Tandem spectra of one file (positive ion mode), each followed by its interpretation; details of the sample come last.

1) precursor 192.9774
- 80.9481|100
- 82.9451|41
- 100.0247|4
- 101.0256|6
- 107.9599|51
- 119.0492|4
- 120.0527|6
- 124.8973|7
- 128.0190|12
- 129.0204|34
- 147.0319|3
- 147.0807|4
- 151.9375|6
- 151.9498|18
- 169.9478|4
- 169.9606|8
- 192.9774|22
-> Probably not a sample metabolite as such: calcium adduct ion, CaC3H4N3O3Na+. A better scan would help confirm this. Estimated probability 0.74. Elutes at 0.6 min.

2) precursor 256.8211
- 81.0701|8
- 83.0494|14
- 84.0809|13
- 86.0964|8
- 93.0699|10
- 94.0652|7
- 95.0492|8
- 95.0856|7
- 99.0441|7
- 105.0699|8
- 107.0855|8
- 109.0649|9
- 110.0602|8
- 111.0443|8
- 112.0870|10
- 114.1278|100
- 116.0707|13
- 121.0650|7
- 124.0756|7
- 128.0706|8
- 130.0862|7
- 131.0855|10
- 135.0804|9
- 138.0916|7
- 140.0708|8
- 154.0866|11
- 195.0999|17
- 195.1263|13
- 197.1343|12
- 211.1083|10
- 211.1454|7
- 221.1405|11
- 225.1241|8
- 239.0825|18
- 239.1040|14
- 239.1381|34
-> Likely inorganic or metal-containing ion. A better scan would help confirm this. Estimated probability 0.78. Elutes at 0.7 min.

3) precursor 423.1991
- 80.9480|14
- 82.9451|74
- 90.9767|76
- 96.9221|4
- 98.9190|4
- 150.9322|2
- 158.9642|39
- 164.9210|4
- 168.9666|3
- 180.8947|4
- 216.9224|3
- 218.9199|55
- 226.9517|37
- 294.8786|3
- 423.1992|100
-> Ion formula C20H32NaO8+; adduct and structure open. Another ion of the same compound would help confirm this. Some main peaks are unassigned, so the spectrum may be mixed. Elutes at 0.6 min.

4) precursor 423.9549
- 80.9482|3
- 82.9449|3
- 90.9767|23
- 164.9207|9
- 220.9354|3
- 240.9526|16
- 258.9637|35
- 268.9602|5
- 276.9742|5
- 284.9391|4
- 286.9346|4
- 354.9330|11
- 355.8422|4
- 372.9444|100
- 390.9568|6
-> Likely inorganic or metal-containing ion. Estimated probability 0.80. Elutes at 0.6 min.

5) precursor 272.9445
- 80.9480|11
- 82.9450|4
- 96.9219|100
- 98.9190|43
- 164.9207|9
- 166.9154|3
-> Likely inorganic or metal-containing ion. Estimated probability 0.80. Elutes at 0.6 min.

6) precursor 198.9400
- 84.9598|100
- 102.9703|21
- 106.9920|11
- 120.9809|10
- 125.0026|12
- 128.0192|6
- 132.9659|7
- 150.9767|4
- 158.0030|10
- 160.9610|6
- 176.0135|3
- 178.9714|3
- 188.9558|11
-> Likely inorganic or metal-containing ion. Estimated probability 0.80. Elutes at 0.6 min.

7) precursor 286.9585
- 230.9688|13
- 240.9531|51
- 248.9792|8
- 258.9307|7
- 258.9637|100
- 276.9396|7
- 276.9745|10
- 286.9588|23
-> Likely inorganic or metal-containing ion. Estimated probability 0.80. Elutes at 0.6 min.

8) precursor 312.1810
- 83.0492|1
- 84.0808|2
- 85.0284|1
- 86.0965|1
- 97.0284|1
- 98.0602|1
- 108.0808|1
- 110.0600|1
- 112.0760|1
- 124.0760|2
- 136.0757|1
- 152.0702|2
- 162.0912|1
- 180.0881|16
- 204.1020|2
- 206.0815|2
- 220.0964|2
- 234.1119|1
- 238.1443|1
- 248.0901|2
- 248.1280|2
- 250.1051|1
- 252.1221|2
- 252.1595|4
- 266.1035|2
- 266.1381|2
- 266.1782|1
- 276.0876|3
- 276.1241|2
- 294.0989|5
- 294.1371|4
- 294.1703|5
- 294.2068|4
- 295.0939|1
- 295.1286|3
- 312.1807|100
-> Ion formula C16H26NO5+; adduct and structure open. Another ion of the same compound would help confirm this. Elutes at 0.7 min.

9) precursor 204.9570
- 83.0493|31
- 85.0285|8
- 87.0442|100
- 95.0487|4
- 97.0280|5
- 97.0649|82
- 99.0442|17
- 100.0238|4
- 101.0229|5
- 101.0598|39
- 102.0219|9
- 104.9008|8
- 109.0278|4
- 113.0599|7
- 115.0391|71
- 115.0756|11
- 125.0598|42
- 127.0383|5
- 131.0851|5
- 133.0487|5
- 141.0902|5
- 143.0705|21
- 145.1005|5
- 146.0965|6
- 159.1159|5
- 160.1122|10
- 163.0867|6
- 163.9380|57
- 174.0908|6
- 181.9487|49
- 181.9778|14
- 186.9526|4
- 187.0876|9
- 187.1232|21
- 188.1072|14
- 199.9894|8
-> Likely inorganic or metal-containing ion. A better scan would help confirm this. Estimated probability 0.78. Elutes at 0.6 min.

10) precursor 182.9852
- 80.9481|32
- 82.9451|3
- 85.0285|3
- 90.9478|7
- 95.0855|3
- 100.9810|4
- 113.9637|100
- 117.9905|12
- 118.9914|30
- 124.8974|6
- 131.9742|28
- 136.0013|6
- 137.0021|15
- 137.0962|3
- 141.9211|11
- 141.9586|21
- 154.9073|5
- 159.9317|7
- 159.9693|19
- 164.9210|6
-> Probably not a sample metabolite as such: iron adduct ion, FeC5H7N2O2+. A better scan would help confirm this. Estimated probability 0.92. Elutes at 0.6 min.

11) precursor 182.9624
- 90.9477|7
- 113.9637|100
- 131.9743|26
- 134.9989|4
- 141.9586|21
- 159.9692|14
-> Likely inorganic or metal-containing ion. Estimated probability 0.80. Elutes at 0.6 min.

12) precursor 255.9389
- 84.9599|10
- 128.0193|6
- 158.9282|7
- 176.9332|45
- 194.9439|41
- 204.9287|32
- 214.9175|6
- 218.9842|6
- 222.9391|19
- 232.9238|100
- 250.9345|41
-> Likely inorganic or metal-containing ion. Estimated probability 0.80. Elutes at 0.6 min.

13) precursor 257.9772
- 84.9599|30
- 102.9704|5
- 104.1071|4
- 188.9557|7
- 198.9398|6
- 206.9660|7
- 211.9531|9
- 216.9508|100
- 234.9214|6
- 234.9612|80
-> Likely inorganic or metal-containing ion. Estimated probability 0.80. Elutes at 0.6 min.

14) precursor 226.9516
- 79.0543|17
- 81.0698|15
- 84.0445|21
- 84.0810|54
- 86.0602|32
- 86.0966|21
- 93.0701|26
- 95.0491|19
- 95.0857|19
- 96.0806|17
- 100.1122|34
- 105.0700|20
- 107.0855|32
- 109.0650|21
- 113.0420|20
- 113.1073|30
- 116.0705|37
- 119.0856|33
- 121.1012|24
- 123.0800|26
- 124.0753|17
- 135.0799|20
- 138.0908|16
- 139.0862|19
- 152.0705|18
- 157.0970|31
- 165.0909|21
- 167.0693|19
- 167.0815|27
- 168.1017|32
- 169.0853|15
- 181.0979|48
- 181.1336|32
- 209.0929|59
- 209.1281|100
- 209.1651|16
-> Probably not a sample metabolite as such: salt cluster ion, C3H3O6Na4+. A better scan would help confirm this. Estimated probability 0.95. Elutes at 0.7 min.

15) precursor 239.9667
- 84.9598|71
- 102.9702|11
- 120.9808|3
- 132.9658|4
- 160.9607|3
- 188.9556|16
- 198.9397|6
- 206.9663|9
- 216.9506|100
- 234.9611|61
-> Likely inorganic or metal-containing ion. Estimated probability 0.80. Elutes at 0.6 min.

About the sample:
Source given for the study: environmental samples
Acquired on: Q Exactive
Study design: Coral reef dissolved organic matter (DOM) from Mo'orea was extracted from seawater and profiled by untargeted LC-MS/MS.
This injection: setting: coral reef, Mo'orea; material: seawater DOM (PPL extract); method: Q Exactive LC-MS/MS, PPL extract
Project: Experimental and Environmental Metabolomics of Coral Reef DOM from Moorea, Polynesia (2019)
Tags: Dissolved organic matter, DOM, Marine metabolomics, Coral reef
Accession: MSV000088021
